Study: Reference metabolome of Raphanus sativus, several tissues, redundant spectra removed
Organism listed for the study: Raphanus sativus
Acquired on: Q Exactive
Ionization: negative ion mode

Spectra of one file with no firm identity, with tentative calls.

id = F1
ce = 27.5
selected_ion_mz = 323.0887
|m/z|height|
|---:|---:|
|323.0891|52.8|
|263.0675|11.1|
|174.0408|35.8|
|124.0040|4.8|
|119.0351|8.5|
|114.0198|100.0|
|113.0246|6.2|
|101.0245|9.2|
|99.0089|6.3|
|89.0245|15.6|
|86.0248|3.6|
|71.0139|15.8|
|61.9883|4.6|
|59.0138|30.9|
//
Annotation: Losses from the precursor: C2H4O2 to 263.0675. Formula candidates: C14H15N2O7-, score 0.82. Top candidate: [M-H]- of C14H16N2O7. If C14H15N2O7-: assigned ions: 263.0675 C12H11N2O5-, 174.0408 C6H8NO5-, 119.0351 C4H7O4-, 114.0198 C4H4NO3-, 113.0246 C5H5O3-, 101.0245 C4H5O3-, 99.0089 C4H3O3-, 89.0245 C3H5O3-, 71.0139 C3H3O2-, 59.0138 C2H3O2-.

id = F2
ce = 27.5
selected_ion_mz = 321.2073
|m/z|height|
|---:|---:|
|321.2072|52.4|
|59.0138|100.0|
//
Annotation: Ion C19H29O4-, likely [M-H]- of C19H30O4; structure open.
Assigned peaks: 321.2072: C19H29O4- precursor | 59.0138: C2H3O2-

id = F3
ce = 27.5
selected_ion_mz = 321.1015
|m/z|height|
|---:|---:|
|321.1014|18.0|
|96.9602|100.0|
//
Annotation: Ion C13H21O7S-, likely [M-H]- of C13H22O7S; structure open.
Assigned peaks: 321.1014: C13H21O7S- precursor | 96.9602: HO4S-

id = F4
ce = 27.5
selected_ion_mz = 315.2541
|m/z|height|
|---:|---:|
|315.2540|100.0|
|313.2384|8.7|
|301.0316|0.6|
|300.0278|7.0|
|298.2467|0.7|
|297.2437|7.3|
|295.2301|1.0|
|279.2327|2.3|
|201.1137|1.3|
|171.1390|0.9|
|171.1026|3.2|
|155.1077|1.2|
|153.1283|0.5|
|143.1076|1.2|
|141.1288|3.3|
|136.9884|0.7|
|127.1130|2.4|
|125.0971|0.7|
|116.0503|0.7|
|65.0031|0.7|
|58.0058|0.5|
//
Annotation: Likely 9,10-Dihydroxystearic acid, CCCCCCCCC(O)C(O)CCCCCCCC(=O)O or a close isomer (C18H36O4, [M-H]-). Class: Fatty Acyls.
Structure candidates for C18H36O4 [M-H]-, most likely first: 9,10-Dihydroxystearic acid, CCCCCCCCC(O)C(O)CCCCCCCC(=O)O (80%) | 10,11-dihydroxy stearic acid, CCCCCCCC(O)C(O)CCCCCCCCC(=O)O (3%) | other (17%)
Assigned peaks: 315.2540: C18H35O4- precursor | 297.2437: C18H33O3- | 279.2327: C18H31O2- | 201.1137: C10H17O4- | 171.1390: C10H19O2- | 171.1026: C9H15O3- | 155.1077: C9H15O2- | 153.1283: C10H17O- | 143.1076: C8H15O2- | 141.1288: C9H17O- | 127.1130: C8H15O- | 125.0971: C8H13O- | 65.0031: C4HO-

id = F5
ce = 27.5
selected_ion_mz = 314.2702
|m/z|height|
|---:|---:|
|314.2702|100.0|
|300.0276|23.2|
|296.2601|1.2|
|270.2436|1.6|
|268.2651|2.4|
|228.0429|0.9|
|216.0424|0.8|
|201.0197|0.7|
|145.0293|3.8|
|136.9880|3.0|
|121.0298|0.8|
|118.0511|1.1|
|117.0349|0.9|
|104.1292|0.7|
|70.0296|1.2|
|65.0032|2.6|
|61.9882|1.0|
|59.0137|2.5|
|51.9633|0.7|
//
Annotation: Best ion formula, uncertain: C18H36NO3-.

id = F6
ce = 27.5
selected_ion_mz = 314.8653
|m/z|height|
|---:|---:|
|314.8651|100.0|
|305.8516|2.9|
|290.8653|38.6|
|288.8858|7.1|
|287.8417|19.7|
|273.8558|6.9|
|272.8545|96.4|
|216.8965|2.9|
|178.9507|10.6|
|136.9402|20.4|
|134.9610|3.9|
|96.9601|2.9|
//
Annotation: Likely inorganic or metal-containing ion.

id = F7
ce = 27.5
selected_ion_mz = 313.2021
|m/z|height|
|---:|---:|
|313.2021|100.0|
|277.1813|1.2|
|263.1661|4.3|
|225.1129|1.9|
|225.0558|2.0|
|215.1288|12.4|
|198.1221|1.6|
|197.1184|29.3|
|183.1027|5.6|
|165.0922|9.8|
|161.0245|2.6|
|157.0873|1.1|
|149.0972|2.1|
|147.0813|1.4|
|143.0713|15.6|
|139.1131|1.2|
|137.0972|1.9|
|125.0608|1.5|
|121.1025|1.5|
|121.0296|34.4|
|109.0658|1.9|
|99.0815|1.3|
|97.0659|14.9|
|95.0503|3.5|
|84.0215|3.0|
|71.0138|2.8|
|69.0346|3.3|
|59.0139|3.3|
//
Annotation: Ion C17H29O5-, likely [M-H]- of C17H30O5; structure open.
Structure candidates for C17H30O5 [M-H]-, most likely first: CCC=CCC(O)C(C=CC(O)CCCCCC(=O)O)OC (in silico) (7%) | other (93%)
Assigned peaks: 313.2021: C17H29O5- precursor | 263.1661: C16H23O3- | 225.1129: C12H17O4- | 215.1288: C11H19O4- | 197.1184: C11H17O3- | 183.1027: C10H15O3- | 165.0922: C10H13O2- | 149.0972: C10H13O- | 147.0813: C10H11O- | 143.0713: C7H11O3- | 137.0972: C9H13O- | 125.0608: C7H9O2- | 121.1025: C9H13- | 121.0296: C7H5O2- | 109.0658: C7H9O- | 97.0659: C6H9O- | 95.0503: C6H7O- | 71.0138: C3H3O2- | 69.0346: C4H5O- | 59.0139: C2H3O2-

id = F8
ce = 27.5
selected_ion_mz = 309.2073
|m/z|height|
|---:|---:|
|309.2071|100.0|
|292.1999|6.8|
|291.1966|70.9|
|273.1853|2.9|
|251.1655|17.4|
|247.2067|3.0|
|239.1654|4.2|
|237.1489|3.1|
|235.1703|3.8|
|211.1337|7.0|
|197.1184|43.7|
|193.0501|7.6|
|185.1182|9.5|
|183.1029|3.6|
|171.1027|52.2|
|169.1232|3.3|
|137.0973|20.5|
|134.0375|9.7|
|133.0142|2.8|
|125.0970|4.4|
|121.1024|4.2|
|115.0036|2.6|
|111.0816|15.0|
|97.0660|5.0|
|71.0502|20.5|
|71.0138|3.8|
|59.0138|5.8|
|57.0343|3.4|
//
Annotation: Best ion formula, uncertain: C18H29O4-. This spectrum alone may not be enough to confirm it.
Assigned peaks: 309.2071: C18H29O4- precursor | 291.1966: C18H27O3- | 251.1655: C15H23O3- | 247.2067: C17H27O- | 239.1654: C14H23O3- | 235.1703: C15H23O2- | 211.1337: C12H19O3- | 197.1184: C11H17O3- | 185.1182: C10H17O3- | 183.1029: C10H15O3- | 171.1027: C9H15O3- | 169.1232: C10H17O2- | 137.0973: C9H13O- | 134.0375: C8H6O2-• | 125.0970: C8H13O- | 121.1024: C9H13- | 111.0816: C7H11O- | 97.0660: C6H9O- | 71.0502: C4H7O- | 71.0138: C3H3O2- | 59.0138: C2H3O2- | 57.0343: C3H5O-

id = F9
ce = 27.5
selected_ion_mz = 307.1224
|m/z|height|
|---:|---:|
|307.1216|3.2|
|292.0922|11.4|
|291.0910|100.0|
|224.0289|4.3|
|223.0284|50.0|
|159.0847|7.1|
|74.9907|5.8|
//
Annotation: Formula candidates: C13H23O6S-, score 0.63; C16H20ClN2O2-, score 0.08. Top candidate: [M-H]- of C13H24O6S. If C13H23O6S-: fragment formulas: 291.0910 C12H19O6S-, 223.0284 C7H11O6S-, 159.0847 C8H15OS-, 74.9907 C2H3OS-.

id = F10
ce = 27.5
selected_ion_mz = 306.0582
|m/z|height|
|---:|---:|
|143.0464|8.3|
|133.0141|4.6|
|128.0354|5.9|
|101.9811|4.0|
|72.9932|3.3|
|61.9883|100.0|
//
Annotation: Formula candidates: C9H12N3O9-, score 0.72. If C9H12N3O9-: fragments: 143.0464 C5H7N2O3-, 133.0141 C4H5O5-, 128.0354 C5H6NO3-.

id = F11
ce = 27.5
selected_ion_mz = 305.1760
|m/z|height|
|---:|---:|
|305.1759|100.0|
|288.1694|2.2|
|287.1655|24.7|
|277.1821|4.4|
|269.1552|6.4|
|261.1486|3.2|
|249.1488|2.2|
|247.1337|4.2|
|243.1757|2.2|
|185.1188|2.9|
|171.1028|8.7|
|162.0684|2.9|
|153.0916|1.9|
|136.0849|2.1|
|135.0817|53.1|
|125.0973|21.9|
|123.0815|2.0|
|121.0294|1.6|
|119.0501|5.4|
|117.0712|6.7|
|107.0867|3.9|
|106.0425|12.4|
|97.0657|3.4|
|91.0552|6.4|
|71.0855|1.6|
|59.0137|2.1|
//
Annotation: Tentatively CC=C1C(=O)C=CC1CCC(=O)CCCCCCCC(=O)O or a related isomer (C18H26O4, [M-H]-). Class: Fatty Acyls.
Structure candidates for C18H26O4 [M-H]-, most likely first: CC=C1C(=O)C=CC1CCC(=O)CCCCCCCC(=O)O (15%) | other (85%)
Assigned peaks: 305.1759: C18H25O4- precursor | 287.1655: C18H23O3- | 277.1821: C17H25O3- | 269.1552: C18H21O2- | 247.1337: C15H19O3- | 243.1757: C17H23O- | 185.1188: C10H17O3- | 171.1028: C9H15O3- | 135.0817: C9H11O- | 125.0973: C8H13O- | 119.0501: C8H7O- | 117.0712: C9H9- | 107.0867: C8H11- | 106.0425: C7H6O-• | 97.0657: C6H9O- | 91.0552: C7H7-

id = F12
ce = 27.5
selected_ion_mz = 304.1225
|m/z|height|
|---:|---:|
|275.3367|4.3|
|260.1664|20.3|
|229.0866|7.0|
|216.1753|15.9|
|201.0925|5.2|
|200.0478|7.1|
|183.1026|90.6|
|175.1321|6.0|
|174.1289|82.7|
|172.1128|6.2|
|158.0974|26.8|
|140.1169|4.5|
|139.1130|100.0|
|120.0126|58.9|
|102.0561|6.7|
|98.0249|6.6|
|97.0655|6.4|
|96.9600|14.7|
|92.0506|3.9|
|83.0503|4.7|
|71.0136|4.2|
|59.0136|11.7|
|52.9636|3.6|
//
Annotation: Best ion formula, uncertain: C13H22NO5S-. Class: Carboxylic acids and derivatives.
Structure candidates for C13H23NO5S [M-H]-, most likely first: O=C(O)CCCCCCCCC(=O)NC(CS)C(=O)O (in silico) (13%) | other (87%)
Assigned peaks: 201.0925: C13H13O2- | 183.1026: C10H15O3- | 174.1289: C12H16N- | 172.1128: C12H14N- | 158.0974: C11H12N- | 139.1130: C9H15O- | 120.0126: C3H6NO2S- | 102.0561: C4H8NO2- | 98.0249: C4H4NO2- | 97.0655: C6H9O- | 96.9600: HO4S- | 83.0503: C5H7O- | 71.0136: C3H3O2- | 59.0136: C2H3O2-

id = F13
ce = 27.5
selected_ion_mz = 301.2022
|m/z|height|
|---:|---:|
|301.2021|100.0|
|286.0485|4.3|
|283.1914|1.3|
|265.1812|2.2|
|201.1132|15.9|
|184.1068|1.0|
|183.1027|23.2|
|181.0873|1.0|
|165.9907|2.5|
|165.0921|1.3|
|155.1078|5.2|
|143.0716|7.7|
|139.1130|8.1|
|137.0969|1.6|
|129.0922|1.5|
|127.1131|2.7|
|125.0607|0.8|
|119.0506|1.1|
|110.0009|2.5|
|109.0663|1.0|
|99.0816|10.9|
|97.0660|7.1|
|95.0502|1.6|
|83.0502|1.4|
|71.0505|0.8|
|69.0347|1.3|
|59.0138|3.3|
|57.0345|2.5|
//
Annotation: A weak lead: FA 16:1;O3, C16H30O5, [M-H]-.
Assigned peaks: 301.2021: C16H29O5- precursor | 283.1914: C16H27O4- | 265.1812: C16H25O3- | 201.1132: C10H17O4- | 183.1027: C10H15O3- | 165.0921: C10H13O2- | 155.1078: C9H15O2- | 143.0716: C7H11O3- | 139.1130: C9H15O- | 137.0969: C9H13O- | 129.0922: C7H13O2- | 127.1131: C8H15O- | 119.0506: C8H7O- | 109.0663: C7H9O- | 99.0816: C6H11O- | 97.0660: C6H9O- | 95.0502: C6H7O- | 83.0502: C5H7O- | 69.0347: C4H5O- | 59.0138: C2H3O2- | 57.0345: C3H5O-

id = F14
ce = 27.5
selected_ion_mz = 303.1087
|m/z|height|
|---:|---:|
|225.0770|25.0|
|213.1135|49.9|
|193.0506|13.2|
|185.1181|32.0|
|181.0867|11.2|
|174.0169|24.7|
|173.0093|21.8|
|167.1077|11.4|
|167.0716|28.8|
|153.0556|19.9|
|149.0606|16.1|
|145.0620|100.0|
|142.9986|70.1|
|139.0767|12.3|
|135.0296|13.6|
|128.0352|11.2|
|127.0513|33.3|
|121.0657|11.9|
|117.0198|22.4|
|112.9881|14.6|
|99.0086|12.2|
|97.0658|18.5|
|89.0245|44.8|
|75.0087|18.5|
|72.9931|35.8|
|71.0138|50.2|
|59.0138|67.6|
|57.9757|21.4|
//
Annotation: Ion formula C13H19O8-; adduct and structure open.
Assigned peaks: 225.0770: C11H13O5- | 213.1135: C11H17O4- | 193.0506: C10H9O4- | 185.1181: C10H17O3- | 181.0867: C10H13O3- | 174.0169: C6H6O6-• | 173.0093: C6H5O6- | 167.1077: C10H15O2- | 167.0716: C9H11O3- | 153.0556: C8H9O3- | 149.0606: C9H9O2- | 142.9986: C5H3O5- | 139.0767: C8H11O2- | 135.0296: C4H7O5- | 121.0657: C8H9O- | 117.0198: C4H5O4- | 112.9881: C4HO4- | 99.0086: C4H3O3- | 97.0658: C6H9O- | 89.0245: C3H5O3- | 75.0087: C2H3O3- | 72.9931: C2HO3- | 71.0138: C3H3O2- | 59.0138: C2H3O2-

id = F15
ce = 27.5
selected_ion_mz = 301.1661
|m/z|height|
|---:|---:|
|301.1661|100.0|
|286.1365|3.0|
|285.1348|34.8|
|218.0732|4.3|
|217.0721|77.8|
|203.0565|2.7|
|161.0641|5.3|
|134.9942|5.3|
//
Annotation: Formula candidates: C15H25O6-, score 0.80. Top candidate: [M-H]- of C15H26O6. If C15H25O6-: assigned ions: 285.1348 C14H21O6-, 217.0721 C9H13O6-, 134.9942 C3H3O6-.

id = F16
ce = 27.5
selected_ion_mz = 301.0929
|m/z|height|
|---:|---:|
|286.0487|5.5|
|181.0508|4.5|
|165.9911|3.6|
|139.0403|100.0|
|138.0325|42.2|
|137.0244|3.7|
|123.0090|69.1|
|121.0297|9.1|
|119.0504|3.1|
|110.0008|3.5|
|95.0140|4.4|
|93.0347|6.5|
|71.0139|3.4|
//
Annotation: Tentatively Tachioside, COc1cc(OC2OC(CO)C(O)C(O)C2O)ccc1O or a related isomer (C13H18O8, [M-H]-). Class: Organooxygen compounds.
Structure candidates for C13H18O8 [M-H]-, most likely first: Tachioside, COc1cc(OC2OC(CO)C(O)C(O)C2O)ccc1O (18%) | Methoxybenzenediol + O-Hex, COc1cc(O)ccc1OC1OC(CO)C(O)C(O)C1O (5%) | other (77%)
Assigned peaks: 181.0508: C9H9O4- | 139.0403: C7H7O3- | 138.0325: C7H6O3-• | 121.0297: C7H5O2- | 95.0140: C5H3O2- | 93.0347: C6H5O-

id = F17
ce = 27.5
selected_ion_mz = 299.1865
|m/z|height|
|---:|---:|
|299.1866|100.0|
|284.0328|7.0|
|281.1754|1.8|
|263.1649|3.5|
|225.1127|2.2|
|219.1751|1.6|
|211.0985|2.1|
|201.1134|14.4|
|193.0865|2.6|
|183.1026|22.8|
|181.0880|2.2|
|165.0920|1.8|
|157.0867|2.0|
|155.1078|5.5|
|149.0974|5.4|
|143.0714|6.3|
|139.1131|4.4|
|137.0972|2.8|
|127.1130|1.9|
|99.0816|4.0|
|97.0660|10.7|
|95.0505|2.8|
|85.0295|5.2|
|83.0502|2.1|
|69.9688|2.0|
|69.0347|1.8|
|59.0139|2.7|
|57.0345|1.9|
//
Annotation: A weak lead: FA 16:2;O3, C16H28O5, [M-H]-.
Assigned peaks: 299.1866: C16H27O5- precursor | 263.1649: C16H23O3- | 219.1751: C15H23O- | 211.0985: C11H15O4- | 201.1134: C10H17O4- | 183.1026: C10H15O3- | 181.0880: C10H13O3- | 165.0920: C10H13O2- | 157.0867: C8H13O3- | 155.1078: C9H15O2- | 149.0974: C10H13O- | 143.0714: C7H11O3- | 139.1131: C9H15O- | 137.0972: C9H13O- | 127.1130: C8H15O- | 99.0816: C6H11O- | 97.0660: C6H9O- | 95.0505: C6H7O- | 85.0295: C4H5O2- | 83.0502: C5H7O- | 69.0347: C4H5O- | 59.0139: C2H3O2- | 57.0345: C3H5O-

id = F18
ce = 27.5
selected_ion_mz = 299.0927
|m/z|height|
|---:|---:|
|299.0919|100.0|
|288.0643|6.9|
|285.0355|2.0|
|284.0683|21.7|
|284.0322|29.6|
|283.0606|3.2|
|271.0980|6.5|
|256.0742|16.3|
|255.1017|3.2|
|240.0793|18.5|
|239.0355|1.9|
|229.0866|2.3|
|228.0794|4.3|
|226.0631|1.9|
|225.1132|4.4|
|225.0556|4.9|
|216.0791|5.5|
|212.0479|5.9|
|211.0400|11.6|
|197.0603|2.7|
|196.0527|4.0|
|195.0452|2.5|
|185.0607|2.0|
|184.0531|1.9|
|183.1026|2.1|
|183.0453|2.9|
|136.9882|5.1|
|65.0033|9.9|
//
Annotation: Ion formula C17H15O5-; adduct and structure open.
Assigned peaks: 299.0919: C17H15O5- precursor | 271.0980: C16H15O4- | 256.0742: C15H12O4-• | 240.0793: C15H12O3-• | 229.0866: C14H13O3- | 228.0794: C14H12O3-• | 225.0556: C14H9O3- | 216.0791: C13H12O3-• | 212.0479: C13H8O3-• | 211.0400: C13H7O3- | 197.0603: C13H9O2- | 196.0527: C13H8O2-• | 195.0452: C13H7O2- | 185.0607: C12H9O2- | 183.0453: C12H7O2- | 65.0033: C4HO-

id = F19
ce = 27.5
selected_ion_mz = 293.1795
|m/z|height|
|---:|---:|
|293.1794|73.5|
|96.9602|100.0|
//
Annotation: Tentatively Myristyl sulfate, CCCCCCCCCCCCCCOS(=O)(=O)O or a related isomer (C14H30O4S, [M-H]-). Class: Organic sulfuric acids and derivatives.
Structure candidates for C14H30O4S [M-H]-, most likely first: Myristyl sulfate, CCCCCCCCCCCCCCOS(=O)(=O)O (50%) | sodium-tetradecyl-sulfate, CCCCC(CC)CCC(CC(C)C)OS(=O)(=O)O (11%) | other (39%)
Assigned peaks: 293.1794: C14H29O4S- precursor | 96.9602: HO4S-
